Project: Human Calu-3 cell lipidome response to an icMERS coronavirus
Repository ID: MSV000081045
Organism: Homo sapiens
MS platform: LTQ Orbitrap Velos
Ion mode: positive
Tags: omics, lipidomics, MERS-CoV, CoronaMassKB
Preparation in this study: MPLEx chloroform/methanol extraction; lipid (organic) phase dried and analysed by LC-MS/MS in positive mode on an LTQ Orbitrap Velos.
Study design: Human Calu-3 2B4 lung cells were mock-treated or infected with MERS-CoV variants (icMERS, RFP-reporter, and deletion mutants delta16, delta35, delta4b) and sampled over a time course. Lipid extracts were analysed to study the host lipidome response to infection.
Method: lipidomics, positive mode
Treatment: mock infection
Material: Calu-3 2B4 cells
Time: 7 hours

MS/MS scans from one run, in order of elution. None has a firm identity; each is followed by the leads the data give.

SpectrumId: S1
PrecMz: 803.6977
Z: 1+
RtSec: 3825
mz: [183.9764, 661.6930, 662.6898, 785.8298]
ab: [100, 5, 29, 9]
The ion is C46H96N2O6P+. A better scan would help confirm this.

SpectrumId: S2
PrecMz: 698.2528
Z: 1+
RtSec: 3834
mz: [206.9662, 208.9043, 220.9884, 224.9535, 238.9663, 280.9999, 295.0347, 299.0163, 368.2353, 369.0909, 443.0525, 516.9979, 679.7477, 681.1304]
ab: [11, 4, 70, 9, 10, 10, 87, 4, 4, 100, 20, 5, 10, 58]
Reads as siloxane background ion. A better scan would help confirm this.

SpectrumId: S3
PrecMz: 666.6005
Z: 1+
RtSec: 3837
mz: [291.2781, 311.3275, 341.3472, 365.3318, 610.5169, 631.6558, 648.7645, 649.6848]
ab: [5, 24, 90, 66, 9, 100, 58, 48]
Best ion formula, uncertain: C41H80NO5+. A better scan would help confirm this. Some main peaks are unassigned, so the spectrum may be mixed.

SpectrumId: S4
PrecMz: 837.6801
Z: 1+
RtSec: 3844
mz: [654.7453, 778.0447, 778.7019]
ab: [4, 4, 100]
The ion is C47H95N2NaO6P+. A better scan would help confirm this.

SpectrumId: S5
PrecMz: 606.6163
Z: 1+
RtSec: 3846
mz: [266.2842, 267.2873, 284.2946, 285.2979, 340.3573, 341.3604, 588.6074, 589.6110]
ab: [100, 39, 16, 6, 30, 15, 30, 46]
Ion C40H80NO2+, likely [M+H]+ of C40H79NO2; structure open.
Ranked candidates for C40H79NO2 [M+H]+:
  N-[(E,2S,3R)-3-hydroxyoctadec-4-en-2-yl]docosanamide, CCCCCCCCCCCCCC=CC(O)C(C)NC(=O)CCCCCCCCCCCCCCCCCCCCC 0.30
  none of these 0.70
Peak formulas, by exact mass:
  266.2842 C18H36N+
  284.2946 C18H38NO+
  340.3573 C22H46NO+
  588.6074 C40H78NO+

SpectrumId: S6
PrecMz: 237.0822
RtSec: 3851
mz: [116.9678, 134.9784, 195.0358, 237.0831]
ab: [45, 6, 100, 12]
Likely calcium adduct ion: CaC8H21O3S+.

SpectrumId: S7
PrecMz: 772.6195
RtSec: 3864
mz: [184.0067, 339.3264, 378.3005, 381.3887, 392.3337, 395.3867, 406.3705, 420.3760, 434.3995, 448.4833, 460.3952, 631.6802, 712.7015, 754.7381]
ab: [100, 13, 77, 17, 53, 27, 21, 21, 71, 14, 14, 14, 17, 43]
Best ion formula, uncertain: C44H87NO7P+. A better scan would help confirm this.
Peak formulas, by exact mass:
  339.3264 C22H43O2+
  378.3005 C23H40NO3+
  395.3867 C26H51O2+
  434.3995 C28H52NO2+

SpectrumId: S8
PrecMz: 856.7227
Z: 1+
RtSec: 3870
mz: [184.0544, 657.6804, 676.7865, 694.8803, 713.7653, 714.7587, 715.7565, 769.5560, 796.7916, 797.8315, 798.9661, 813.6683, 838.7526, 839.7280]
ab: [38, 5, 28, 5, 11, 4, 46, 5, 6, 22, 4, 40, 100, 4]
Best ion formula, uncertain: C50H98NO9+. A better scan would help confirm this. Some main peaks are unassigned, so the spectrum may be mixed.

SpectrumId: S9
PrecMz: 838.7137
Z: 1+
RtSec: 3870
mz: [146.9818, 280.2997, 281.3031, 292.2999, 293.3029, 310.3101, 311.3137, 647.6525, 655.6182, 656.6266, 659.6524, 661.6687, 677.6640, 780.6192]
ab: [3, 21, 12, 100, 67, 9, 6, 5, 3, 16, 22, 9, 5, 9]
A weak lead: HexCer 44:2;O2, C50H95NO8, [M+H]+.
Peak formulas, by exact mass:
  280.2997 C19H38N+
  292.2999 C20H38N+
  310.3101 C20H40NO+
  656.6266 C48H80+•

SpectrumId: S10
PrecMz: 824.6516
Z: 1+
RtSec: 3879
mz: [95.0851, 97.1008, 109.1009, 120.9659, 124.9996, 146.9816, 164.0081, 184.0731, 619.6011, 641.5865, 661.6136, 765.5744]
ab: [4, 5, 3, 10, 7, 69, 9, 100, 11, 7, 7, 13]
Best ion formula, uncertain: C46H92NNaO7P+. Likely class: Glycerophospholipids.
Peak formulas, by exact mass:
  97.1008 C7H13+
  146.9816 C2H5NaO4P+
  164.0081 C2H8NNaO4P+
  641.5865 C43H77O3+
  661.6136 C43H81O4+
  765.5744 C43H83NaO7P+

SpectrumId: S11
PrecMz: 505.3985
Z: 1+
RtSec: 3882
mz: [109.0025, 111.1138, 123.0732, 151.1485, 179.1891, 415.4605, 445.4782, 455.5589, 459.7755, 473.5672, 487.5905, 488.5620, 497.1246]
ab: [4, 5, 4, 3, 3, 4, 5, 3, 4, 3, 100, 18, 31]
Best ion formula, uncertain: C30H53N2O4+. A better scan would help confirm this. Some main peaks are unassigned, so the spectrum may be mixed.

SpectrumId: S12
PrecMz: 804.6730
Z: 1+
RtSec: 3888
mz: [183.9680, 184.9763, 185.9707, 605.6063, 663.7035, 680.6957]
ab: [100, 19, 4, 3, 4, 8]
Best ion formula, uncertain: C46H93NO7P+. The selected precursor is its M+2 isotope peak.

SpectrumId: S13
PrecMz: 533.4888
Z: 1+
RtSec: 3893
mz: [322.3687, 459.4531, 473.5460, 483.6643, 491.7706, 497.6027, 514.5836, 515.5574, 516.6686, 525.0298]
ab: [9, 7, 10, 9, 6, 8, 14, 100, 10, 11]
Best ion formula, uncertain: C33H66NaO3+. Another ion of the same compound would help confirm this.

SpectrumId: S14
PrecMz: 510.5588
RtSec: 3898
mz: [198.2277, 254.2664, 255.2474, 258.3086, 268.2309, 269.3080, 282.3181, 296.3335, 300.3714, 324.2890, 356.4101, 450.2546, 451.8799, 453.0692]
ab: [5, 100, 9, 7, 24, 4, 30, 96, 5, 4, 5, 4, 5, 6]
The ion is C34H72NO+. A better scan would help confirm this.

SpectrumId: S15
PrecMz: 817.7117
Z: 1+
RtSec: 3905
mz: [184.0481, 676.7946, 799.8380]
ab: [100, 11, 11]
Best ion formula, uncertain: C47H98N2O6P+. A better scan would help confirm this.

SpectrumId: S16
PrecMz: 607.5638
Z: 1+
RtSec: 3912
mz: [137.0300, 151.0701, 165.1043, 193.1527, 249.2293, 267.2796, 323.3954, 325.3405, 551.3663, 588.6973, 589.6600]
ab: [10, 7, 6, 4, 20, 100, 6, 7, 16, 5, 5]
Best ion formula, uncertain: C39H75O4+. A better scan would help confirm this.

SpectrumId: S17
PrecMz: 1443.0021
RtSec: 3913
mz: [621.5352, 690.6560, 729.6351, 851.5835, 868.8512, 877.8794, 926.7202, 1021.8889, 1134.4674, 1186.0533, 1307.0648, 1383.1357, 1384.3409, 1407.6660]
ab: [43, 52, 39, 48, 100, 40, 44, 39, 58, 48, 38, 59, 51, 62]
Best ion formula, uncertain: C79H146NO17P2+. Some main peaks are unassigned, so the spectrum may be mixed.

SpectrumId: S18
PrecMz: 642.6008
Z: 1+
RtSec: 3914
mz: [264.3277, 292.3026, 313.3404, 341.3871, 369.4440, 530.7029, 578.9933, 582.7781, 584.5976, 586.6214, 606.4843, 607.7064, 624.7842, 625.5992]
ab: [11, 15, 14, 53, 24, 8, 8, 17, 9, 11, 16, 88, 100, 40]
Best ion formula, uncertain: C39H80NO5+.

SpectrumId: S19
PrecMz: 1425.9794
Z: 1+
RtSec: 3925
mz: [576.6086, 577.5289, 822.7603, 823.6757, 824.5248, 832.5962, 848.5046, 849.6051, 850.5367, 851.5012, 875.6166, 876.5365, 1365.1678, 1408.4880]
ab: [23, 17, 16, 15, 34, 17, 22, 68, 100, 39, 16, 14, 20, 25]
Best ion formula, uncertain: C77H144NaO17P2+. A better scan would help confirm this. Some main peaks are unassigned, so the spectrum may be mixed.

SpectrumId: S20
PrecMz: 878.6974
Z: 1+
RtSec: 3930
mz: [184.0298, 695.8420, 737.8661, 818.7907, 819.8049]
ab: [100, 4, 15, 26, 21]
Best ion formula, uncertain: C52H97NO7P+.

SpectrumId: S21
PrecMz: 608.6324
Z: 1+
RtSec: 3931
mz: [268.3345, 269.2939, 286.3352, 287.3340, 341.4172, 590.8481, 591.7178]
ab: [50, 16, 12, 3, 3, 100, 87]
The ion is C40H82NO2+. A better scan would help confirm this. Some main peaks are unassigned, so the spectrum may be mixed.

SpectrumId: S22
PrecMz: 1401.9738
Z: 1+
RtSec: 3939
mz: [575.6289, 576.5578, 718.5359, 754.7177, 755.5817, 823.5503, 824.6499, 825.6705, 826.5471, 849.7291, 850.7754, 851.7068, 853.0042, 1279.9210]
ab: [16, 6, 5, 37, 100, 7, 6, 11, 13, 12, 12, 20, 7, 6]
Best ion formula, uncertain: C77H143O17P2+. Another ion of the same compound would help confirm this. Some main peaks are unassigned, so the spectrum may be mixed.

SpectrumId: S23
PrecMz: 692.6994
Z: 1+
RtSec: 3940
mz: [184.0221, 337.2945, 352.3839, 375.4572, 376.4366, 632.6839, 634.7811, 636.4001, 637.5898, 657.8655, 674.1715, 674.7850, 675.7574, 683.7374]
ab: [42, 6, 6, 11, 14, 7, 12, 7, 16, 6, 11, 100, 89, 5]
Reads as inorganic or metal-containing ion.

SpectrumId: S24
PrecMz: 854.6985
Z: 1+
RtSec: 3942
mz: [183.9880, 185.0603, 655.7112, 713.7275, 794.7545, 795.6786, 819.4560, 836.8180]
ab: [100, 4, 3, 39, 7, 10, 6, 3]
Best ion formula, uncertain: C50H97NO7P+. A better scan would help confirm this.

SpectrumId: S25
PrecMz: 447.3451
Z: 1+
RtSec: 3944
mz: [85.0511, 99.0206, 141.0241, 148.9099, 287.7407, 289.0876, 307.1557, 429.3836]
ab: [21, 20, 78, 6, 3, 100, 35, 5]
Best ion formula, uncertain: C28H47O4+. A better scan would help confirm this. Some main peaks are unassigned, so the spectrum may be mixed.

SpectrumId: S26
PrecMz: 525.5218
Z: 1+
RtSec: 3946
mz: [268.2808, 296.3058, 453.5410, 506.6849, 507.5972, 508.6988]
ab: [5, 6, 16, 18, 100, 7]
Reads as inorganic or metal-containing ion.

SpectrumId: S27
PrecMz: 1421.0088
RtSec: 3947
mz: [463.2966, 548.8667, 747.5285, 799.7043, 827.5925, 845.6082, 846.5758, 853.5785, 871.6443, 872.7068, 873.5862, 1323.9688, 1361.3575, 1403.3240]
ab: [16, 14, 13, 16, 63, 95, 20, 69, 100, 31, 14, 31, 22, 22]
Best ion formula, uncertain: C77H146NO17P2+. The selected precursor is its M+2 isotope peak.

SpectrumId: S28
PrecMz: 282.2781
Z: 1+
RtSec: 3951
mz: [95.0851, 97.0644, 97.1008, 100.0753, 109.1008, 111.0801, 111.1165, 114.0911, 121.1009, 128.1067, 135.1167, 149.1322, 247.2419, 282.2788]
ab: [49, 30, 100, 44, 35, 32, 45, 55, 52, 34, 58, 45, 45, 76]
A weak lead: FA 18:1 amide, C18H35NO, [M+H]+.
Peak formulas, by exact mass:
  95.0851 C7H11+
  97.0644 C6H9O+
  97.1008 C7H13+
  100.0753 C5H10NO+
  109.1008 C8H13+
  111.0801 C7H11O+
  111.1165 C8H15+
  114.0911 C6H12NO+
  121.1009 C9H13+
  128.1067 C7H14NO+
  135.1167 C10H15+
  149.1322 C11H17+
  247.2419 C18H31+
  282.2788 precursor

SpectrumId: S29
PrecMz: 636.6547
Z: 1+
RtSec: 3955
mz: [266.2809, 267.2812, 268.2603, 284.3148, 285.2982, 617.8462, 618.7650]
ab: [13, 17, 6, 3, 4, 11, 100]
Reads as inorganic or metal-containing ion.
